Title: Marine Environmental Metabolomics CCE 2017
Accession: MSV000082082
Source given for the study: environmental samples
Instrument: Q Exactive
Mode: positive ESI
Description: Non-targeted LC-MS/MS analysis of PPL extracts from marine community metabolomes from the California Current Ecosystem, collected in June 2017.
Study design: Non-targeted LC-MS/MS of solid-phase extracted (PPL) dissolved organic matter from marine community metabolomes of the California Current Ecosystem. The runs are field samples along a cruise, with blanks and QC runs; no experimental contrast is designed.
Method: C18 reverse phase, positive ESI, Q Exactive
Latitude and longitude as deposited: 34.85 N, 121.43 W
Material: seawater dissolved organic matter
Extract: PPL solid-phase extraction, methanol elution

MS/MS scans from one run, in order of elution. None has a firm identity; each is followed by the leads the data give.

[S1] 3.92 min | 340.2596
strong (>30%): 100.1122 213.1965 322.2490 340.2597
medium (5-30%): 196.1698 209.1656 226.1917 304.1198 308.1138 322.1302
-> Small ions: 100.1122 C6H14N+.

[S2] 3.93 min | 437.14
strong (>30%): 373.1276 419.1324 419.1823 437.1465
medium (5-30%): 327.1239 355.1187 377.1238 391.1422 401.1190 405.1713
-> Reads as metal adduct ion.

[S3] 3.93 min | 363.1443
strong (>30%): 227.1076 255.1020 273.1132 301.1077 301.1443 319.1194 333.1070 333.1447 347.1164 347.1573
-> Not annotated.

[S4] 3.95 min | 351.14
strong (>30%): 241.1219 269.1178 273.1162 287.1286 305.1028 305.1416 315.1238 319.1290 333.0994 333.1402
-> No annotation.

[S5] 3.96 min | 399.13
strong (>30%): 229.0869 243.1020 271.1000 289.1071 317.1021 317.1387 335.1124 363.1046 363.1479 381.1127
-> Probably not a sample metabolite as such: calcium adduct ion, CaC15H28O8Na+.

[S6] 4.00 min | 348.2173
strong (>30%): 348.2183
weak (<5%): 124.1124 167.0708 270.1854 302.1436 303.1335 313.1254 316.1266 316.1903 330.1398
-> Small ions: 167.0708 C9H11O3+, 124.1124 C8H14N+.

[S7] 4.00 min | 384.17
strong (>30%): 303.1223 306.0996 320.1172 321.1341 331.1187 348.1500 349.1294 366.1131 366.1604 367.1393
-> Reads as metal adduct ion. This scan alone may not settle the call.

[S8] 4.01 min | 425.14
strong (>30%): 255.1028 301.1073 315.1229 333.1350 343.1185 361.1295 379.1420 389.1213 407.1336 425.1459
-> Probably not a sample metabolite as such: calcium adduct ion, CaC15H31NO8S+. This scan alone may not settle the call.

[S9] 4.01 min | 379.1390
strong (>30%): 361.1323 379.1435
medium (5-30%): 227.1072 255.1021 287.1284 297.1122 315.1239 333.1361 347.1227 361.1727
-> No confident match or formula.

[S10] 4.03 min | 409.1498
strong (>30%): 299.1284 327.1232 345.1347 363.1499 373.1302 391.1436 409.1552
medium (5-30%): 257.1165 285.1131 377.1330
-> No annotation.

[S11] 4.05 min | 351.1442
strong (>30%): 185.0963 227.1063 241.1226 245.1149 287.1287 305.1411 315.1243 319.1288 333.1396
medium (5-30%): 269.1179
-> Unassigned.

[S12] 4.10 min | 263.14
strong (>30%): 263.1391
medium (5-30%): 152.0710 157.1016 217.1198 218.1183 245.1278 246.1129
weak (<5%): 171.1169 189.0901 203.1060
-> Small ions: 171.1169 C13H15+, 152.0710 C8H10NO2+.

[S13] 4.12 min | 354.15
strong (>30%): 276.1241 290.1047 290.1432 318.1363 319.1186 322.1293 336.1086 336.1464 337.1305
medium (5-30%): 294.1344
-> No annotation.

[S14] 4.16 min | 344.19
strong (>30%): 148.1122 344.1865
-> Small ions: 148.1122 C10H14N+.

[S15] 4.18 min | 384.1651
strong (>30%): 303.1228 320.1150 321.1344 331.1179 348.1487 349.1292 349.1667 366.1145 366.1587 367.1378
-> Unassigned.

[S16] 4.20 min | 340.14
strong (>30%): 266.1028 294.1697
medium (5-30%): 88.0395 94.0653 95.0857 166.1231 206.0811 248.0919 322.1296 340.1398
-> Small ions: 166.1231 C10H16NO+, 95.0857 C7H11+, 94.0653 C6H8N+, 88.0395 C3H6NO2+.

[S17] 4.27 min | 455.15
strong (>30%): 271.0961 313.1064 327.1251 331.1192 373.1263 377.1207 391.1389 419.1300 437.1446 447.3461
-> Reads as metal adduct ion.

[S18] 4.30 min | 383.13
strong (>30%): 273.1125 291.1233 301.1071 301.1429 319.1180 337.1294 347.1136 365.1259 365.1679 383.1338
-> Probably not a sample metabolite as such: calcium adduct ion, CaC18H28O4Cl+.

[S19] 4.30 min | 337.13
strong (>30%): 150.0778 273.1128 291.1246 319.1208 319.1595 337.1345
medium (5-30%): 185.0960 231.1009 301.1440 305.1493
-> Small ions: 150.0778 C6H8N5+.

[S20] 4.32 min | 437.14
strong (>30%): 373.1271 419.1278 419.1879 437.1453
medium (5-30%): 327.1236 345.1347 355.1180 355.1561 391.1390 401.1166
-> Reads as metal adduct ion.

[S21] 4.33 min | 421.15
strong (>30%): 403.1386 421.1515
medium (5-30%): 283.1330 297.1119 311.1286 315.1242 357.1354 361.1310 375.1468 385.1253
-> No annotation.

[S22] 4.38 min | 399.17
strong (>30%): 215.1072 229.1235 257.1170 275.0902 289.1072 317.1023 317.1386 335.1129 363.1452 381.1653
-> Probably not a sample metabolite as such: calcium adduct ion, CaC18H31O7+.

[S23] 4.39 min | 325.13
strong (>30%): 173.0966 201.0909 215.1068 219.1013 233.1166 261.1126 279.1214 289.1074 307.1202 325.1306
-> Unknown.

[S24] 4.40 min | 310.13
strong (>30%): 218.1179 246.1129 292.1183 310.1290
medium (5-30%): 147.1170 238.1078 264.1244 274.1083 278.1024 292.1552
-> Small ions: 147.1170 C11H15+.

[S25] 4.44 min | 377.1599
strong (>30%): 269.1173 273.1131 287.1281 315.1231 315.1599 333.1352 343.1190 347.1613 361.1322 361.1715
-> Not annotated.

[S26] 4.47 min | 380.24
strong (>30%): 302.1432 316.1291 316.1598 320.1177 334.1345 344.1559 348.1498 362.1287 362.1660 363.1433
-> Unknown.

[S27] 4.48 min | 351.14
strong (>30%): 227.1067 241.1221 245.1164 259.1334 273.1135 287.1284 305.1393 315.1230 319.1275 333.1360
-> Unassigned.

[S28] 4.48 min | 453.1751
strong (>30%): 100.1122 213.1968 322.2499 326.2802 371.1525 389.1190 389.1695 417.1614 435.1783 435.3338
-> Small ions: 100.1122 C6H14N+.

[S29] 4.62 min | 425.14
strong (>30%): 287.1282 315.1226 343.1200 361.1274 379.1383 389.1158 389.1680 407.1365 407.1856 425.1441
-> Probably not a sample metabolite as such: calcium adduct ion, CaC15H31NO8S+. This scan alone may not settle the call.

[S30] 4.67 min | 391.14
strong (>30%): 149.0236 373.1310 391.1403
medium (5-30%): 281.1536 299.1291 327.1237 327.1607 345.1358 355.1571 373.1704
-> Not annotated.

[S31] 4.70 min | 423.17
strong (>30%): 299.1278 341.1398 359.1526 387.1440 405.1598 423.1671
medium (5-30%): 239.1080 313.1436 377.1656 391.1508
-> Reads as metal adduct ion.

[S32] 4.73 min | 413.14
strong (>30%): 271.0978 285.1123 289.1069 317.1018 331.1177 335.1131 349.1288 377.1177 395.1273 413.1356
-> Probably not a sample metabolite as such: calcium adduct ion, CaC14H31NO8S+.

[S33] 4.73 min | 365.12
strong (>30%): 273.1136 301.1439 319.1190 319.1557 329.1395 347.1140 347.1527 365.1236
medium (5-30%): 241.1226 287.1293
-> Probably not a sample metabolite as such: calcium adduct ion, CaC16H25N2O3S+.

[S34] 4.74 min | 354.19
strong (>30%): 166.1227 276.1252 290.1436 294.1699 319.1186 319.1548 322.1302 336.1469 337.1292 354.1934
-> Small ions: 166.1227 C10H16NO+.
